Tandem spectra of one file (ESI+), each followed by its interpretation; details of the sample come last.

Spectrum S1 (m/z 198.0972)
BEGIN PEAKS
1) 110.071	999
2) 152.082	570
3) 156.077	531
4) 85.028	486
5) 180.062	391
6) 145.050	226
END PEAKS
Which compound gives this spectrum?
Low-mass fragments fit 156.077 C6H10N3O2+, 152.082 C7H10N3O+, 110.071 C5H8N3+. No formula scored well. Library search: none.

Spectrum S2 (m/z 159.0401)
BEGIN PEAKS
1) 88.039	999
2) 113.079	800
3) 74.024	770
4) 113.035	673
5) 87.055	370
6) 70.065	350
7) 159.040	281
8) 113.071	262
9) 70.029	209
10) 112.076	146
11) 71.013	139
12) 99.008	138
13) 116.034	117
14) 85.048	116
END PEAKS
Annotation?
[M+H]+ of C5H6N2O4; a weak lead is Dihydroorotic acid, O=C(O)C1CC(O)=NC(O)=N1 or something close to it. Class: Carboxylic acids and derivatives. Estimated probability 0.58.
Peak formulas, by exact mass: 70.029 C3H4NO+; 71.013 C3H3O2+; 74.024 C2H4NO2+; 87.055 C3H7N2O+; 88.039 C3H6NO2+; 99.008 C4H3O3+; 113.035 C4H5N2O2+; 116.034 C4H6NO3+; 159.040 precursor
Structure candidates for C5H6N2O4 [M+H]+, most likely first: Dihydroorotic acid, O=C(O)C1CC(O)=NC(O)=N1 0.43; none of these 0.57

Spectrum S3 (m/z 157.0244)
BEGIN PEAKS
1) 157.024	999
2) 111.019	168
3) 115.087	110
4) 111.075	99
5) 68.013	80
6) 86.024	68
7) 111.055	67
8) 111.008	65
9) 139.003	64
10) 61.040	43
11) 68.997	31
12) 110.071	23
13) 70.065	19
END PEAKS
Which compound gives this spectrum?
Tentatively Orotic acid, O=C(O)c1cc(O)nc(O)n1 (C5H4N2O4, [M+H]+).

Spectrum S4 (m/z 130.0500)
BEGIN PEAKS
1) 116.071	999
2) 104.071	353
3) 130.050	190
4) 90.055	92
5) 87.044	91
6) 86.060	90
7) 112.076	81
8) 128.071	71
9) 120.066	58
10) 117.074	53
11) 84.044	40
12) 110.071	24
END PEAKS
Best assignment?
The ion is C5H8NO3+. Another ion of the same compound would help confirm this. Much of the strong signal is not assigned to this ion.

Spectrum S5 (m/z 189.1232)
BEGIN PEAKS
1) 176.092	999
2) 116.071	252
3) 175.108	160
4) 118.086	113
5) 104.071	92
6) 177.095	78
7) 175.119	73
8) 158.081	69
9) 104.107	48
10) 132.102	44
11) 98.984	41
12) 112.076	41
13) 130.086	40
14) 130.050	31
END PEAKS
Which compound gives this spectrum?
Tentative composition C8H17N2O3+. Much of the strong signal is not assigned to this ion.

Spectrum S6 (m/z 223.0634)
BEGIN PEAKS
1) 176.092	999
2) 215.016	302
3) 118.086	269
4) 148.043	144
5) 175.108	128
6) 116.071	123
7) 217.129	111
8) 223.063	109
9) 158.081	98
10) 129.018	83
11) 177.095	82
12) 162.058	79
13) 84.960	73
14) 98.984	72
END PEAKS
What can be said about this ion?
No formula scored well. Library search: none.

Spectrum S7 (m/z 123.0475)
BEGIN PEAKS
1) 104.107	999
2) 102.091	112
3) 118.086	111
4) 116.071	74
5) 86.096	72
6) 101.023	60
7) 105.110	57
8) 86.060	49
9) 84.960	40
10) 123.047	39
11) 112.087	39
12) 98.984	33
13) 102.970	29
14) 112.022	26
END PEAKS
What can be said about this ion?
The ion is C4H11O2S+. A better scan would help confirm this. Much of the strong signal is not assigned to this ion.

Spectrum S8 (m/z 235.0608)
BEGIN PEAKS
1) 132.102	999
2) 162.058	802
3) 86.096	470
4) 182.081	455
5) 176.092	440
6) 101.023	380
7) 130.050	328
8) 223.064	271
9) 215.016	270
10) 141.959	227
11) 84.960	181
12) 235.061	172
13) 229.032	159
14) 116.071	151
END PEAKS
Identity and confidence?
Low-mass fragments fit 130.050 C5H8NO3+, 116.071 C5H10NO2+, 101.023 C4H5O3+, 86.096 C5H12N+. No formula scored well. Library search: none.

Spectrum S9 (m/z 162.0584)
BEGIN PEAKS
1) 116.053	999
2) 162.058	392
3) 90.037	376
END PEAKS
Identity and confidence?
Likely formula C6H11NO2S ([M+H]+, ion C6H12NO2S+). Class: Carboxylic acids and derivatives. Estimated probability 0.92.
Peak formulas, by exact mass: 90.037 C3H8NS+; 116.053 C5H10NS+; 162.058 precursor

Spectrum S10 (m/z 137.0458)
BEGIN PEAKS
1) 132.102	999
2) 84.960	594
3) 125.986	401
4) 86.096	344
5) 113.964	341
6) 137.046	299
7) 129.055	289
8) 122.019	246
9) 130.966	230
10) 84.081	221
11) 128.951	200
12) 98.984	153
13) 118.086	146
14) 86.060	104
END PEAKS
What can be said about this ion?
Tentative composition C5H5N4O+. Much of the strong signal is not assigned to this ion.

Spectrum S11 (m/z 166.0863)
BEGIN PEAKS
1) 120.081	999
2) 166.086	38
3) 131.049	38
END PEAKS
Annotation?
Likely Phenylalanine, NC(Cc1ccccc1)C(=O)O (C9H11NO2, [M+H]+). Class: Carboxylic acids and derivatives. A better scan would help confirm this. Estimated probability 0.89.
Peak formulas, by exact mass: 120.081 C8H10N+ phenylalanine immonium; 166.086 precursor
Structure candidates for C9H11NO2 [M+H]+, most likely first: Phenylalanine, NC(Cc1ccccc1)C(=O)O 0.89; none of these 0.11

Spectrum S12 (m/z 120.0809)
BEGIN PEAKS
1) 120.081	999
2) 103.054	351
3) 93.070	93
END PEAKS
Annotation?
The ion is C8H10N+. May be an in-source fragment. Estimated probability 1.00.
Peak formulas, by exact mass: 93.070 C7H9+; 103.054 C8H7+; 120.081 precursor

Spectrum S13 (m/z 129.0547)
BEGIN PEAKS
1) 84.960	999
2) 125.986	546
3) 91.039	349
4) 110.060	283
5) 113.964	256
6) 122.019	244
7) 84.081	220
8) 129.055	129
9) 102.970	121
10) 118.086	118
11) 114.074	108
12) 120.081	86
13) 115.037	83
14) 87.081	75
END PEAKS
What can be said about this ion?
No formula scored well. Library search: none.

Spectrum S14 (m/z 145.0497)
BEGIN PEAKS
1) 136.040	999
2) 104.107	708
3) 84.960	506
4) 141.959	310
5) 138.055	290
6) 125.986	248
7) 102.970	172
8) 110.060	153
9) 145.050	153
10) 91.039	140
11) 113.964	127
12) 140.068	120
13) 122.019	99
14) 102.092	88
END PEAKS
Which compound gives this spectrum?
Tentative composition C6H9O4+. Much of the strong signal is not assigned to this ion.

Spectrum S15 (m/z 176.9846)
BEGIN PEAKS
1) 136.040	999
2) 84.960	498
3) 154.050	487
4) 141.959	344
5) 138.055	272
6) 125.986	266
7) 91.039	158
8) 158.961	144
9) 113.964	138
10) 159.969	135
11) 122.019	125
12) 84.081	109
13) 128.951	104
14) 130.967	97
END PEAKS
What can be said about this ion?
No formula scored well. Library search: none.
